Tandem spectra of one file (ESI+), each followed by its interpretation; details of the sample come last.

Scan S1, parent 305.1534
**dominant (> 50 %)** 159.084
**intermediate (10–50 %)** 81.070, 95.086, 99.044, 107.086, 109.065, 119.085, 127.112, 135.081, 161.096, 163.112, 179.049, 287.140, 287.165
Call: Fragments with one fitting formula: 135.081 C9H11O+, 127.112 C8H15O+, 119.085 C9H11+, 109.065 C7H9O+, 107.086 C8H11+, 99.044 C5H7O2+, 95.086 C7H11+, 81.070 C6H9+. No formula scored well. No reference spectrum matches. RT 3.2 min.

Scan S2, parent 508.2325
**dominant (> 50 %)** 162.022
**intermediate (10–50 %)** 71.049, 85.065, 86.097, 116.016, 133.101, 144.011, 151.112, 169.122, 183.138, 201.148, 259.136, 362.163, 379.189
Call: Tentative composition C21H38N3O9S+. Likely class: Carboxylic acids and derivatives. Estimated probability 0.57. RT 3.3 min.
Fragment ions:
379.189 = C16H31N2O6S+
362.163 = C16H28NO6S+
259.136 = C13H23O3S+
201.148 = C11H21O3+
183.138 = C11H19O2+
169.122 = C10H17O2+
162.022 = C5H8NO3S+
151.112 = C10H15O+
144.011 = C5H6NO2S+
116.016 = C4H6NOS+
86.097 = C5H12N+
85.065 = C5H9O+
71.049 = C4H7O+

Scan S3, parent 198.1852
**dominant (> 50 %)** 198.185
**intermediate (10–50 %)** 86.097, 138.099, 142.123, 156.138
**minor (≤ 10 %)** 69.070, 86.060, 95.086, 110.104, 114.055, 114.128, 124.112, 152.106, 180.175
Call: Tentative composition C12H24NO+. Estimated probability 0.70. RT 3.3 min.
Fragment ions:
198.185 = precursor
180.175 = C12H22N+ loss of H2O
156.138 = C9H18NO+ loss of C3H6
142.123 = C8H16NO+ loss of C4H8
124.112 = C8H14N+ loss of C4H10O
114.128 = C7H16N+ loss of C5H8O
95.086 = C7H11+
86.097 = C5H12N+
86.060 = C4H8NO+
69.070 = C5H9+

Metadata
Source given for the study: environmental samples
MS platform: Q Exactive
Run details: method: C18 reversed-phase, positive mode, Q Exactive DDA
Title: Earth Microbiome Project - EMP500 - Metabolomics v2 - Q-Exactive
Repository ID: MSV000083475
